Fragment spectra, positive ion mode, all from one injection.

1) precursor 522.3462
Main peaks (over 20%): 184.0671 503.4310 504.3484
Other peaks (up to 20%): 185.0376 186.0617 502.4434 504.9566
The ion is C26H51NO7P+. The selected precursor is its M+2 isotope peak. Elutes at 6.9 min.

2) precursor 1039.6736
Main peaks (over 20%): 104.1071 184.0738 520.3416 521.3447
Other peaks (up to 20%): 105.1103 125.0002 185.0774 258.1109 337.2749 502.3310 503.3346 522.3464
Best ion formula, uncertain: C52H101N2O14P2+. Estimated probability 0.84. Elutes at 6.9 min.

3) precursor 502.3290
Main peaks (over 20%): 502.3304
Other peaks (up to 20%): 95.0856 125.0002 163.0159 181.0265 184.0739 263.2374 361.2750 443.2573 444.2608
Neutral losses: C3H9N to 443.2573. Best ion formula, uncertain: C26H49NO6P+. Estimated probability 0.88. Elutes at 6.9 min.

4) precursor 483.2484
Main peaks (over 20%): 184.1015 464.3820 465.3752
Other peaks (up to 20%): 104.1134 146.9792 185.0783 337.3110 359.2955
Best ion formula, uncertain: C23H41NaO7P+. This ion alone may not settle the call. Some main peaks are unassigned, so the spectrum may be mixed. Elutes at 6.9 min.

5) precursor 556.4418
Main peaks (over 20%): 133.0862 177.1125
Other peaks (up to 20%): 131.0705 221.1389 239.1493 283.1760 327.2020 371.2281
[M+NH4]+ of C28H58O9; a weak lead is Octaethylene glycol monododecyl ether, CCCCCCCCCCCCOCCOCCOCCOCCOCCOCCOCCOCCO or something close to it. Estimated probability 0.68. Elutes at 7.0 min.
Ranked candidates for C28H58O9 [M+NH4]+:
- 68% Octaethylene glycol monododecyl ether, CCCCCCCCCCCCOCCOCCOCCOCCOCCOCCOCCOCCO
- 32% none of these

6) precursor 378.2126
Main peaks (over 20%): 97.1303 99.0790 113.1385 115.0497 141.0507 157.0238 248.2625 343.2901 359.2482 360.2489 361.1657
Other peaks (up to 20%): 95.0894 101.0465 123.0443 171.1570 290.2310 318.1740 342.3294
Best ion formula, uncertain: C17H32NO8+. This scan alone may not settle the call. Elutes at 7.0 min.

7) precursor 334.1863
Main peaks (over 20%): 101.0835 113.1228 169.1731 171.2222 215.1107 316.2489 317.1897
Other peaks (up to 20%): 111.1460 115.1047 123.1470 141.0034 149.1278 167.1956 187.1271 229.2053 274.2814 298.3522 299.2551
The ion is C15H28NO7+. This scan alone may not settle the call. Elutes at 7.1 min.

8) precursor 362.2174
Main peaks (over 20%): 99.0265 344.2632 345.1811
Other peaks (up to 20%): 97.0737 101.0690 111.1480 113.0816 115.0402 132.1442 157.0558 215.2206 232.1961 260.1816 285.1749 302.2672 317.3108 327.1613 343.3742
The ion is C17H32NO7+. This scan alone may not settle the call. Elutes at 7.1 min.

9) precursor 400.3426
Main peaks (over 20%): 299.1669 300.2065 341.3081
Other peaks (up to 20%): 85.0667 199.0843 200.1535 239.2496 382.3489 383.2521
The ion is C23H46NO4+. This scan alone may not settle the call. Elutes at 7.3 min.

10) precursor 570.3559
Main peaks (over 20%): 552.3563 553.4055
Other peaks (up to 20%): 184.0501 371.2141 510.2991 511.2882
The ion is C30H53NO7P+. This scan alone may not settle the call. Some main peaks are unassigned, so the spectrum may be mixed. Elutes at 7.3 min.

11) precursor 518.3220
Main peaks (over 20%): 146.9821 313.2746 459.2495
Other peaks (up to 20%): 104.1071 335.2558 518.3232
Neutral losses: C3H9N to 459.2495. A weak lead: LPC 16:0, C24H50NO7P, [M+Na]+. Estimated probability 0.64. Elutes at 7.4 min.

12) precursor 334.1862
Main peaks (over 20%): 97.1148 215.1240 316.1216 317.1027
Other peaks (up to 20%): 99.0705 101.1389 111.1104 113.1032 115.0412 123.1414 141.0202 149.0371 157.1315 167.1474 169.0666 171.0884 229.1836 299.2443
The ion is C15H28NO7+. This scan alone may not settle the call. Elutes at 7.5 min.

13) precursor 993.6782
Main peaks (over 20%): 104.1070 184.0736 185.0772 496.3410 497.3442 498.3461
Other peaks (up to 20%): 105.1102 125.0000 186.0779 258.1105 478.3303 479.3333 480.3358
Best ion formula, uncertain: C48H101N2O14P2+. The selected precursor is its M+2 isotope peak. Estimated probability 0.77. Elutes at 7.5 min.

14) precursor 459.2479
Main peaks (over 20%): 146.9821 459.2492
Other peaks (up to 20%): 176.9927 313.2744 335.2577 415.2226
[M+Na]+ of C21H41O7P; a weak lead is C=COP(=O)(O)OCC(O)COC(=O)CCCCCCCCCCCCCCC or something close to it. Estimated probability 0.51. Elutes at 7.6 min.
Ranked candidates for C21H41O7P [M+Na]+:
- 25% C=COP(=O)(O)OCC(O)COC(=O)CCCCCCCCCCCCCCC
- 10% CCCCCCCCCCCCCCCC(=O)OCC(O)COP1(=O)OCCO1 (in silico)
- 65% none of these

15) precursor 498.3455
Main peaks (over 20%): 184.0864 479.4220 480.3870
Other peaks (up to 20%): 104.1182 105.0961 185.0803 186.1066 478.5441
Best ion formula, uncertain: C24H51NO7P+. The selected precursor is its M+2 isotope peak. Elutes at 7.7 min.

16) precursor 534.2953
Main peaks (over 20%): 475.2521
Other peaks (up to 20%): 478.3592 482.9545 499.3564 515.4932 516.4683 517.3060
The ion is C24H50KNO7P+. This scan alone may not settle the call. Some main peaks are unassigned, so the spectrum may be mixed. Elutes at 7.7 min.

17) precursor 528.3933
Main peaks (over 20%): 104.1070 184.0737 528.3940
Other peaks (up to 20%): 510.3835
Neutral losses: H2O to 510.3835. By mass alone: 104.1070 C5H14NO+. Often a marker: 104.1070 (choline); isomers are possible. No confident formula. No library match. Elutes at 7.7 min.

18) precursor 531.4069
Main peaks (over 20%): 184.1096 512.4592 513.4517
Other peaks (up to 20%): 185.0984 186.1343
Best ion formula, uncertain: C33H55O5+. This scan alone may not settle the call. Some main peaks are unassigned, so the spectrum may be mixed. Elutes at 7.7 min.

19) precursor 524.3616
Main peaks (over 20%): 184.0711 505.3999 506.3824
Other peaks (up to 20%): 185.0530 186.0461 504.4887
The ion is C26H53NO7P+. The selected precursor is its M+2 isotope peak. Elutes at 7.8 min.

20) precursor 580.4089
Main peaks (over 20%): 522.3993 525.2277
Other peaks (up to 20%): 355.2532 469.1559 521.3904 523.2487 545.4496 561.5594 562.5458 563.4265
Best ion formula, uncertain: C28H59N3O7P+. This scan alone may not settle the call. Elutes at 7.8 min.

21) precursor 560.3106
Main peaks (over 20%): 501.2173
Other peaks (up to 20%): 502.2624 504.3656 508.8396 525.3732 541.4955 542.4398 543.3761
The ion is C26H52KNO7P+. This scan alone may not settle the call. Some main peaks are unassigned, so the spectrum may be mixed. Elutes at 7.8 min.

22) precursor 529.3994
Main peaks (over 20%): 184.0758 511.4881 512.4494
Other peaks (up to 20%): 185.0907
Best ion formula, uncertain: C32H53N2O4+. This scan alone may not settle the call. Some main peaks are unassigned, so the spectrum may be mixed. Elutes at 7.9 min.

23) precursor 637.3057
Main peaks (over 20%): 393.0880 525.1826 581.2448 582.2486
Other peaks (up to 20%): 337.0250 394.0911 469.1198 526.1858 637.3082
Neutral losses: C4H8 to 581.2448. Best ion formula, uncertain: C33H51O8P2+. Estimated probability 0.58. Elutes at 7.9 min.
Ranked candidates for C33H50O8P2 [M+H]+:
- 47% CC(C)(C)c1ccc(OP2(=O)OCC3(CO2)COP(=O)(Oc2ccc(C(C)(C)C)cc2C(C)(C)C)OC3)c(C(C)(C)C)c1
- 53% none of these

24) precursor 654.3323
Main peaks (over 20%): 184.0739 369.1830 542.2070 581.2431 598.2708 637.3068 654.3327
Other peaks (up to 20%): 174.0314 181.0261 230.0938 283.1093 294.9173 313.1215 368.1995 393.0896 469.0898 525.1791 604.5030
Neutral losses: NH3 to 637.3068, C4H8 to 598.2708. Best ion formula, uncertain: C33H54NO8P2+. This scan alone may not settle the call. Estimated probability 0.76. Elutes at 7.9 min.

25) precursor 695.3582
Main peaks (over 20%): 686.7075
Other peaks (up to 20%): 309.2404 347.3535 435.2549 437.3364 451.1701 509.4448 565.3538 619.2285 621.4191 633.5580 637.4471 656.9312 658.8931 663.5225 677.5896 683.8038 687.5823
Best ion formula, uncertain: C35H57N2O8P2+. This ion alone may not settle the call. Some main peaks are unassigned, so the spectrum may be mixed. Elutes at 7.9 min.

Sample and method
MS platform: LTQ Velos ETD
Study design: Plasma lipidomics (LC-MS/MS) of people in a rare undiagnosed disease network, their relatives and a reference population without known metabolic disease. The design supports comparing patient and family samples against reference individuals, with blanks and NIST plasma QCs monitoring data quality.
Method: LC-MS/MS lipidomics positive mode
Run type: pooled QC
Title: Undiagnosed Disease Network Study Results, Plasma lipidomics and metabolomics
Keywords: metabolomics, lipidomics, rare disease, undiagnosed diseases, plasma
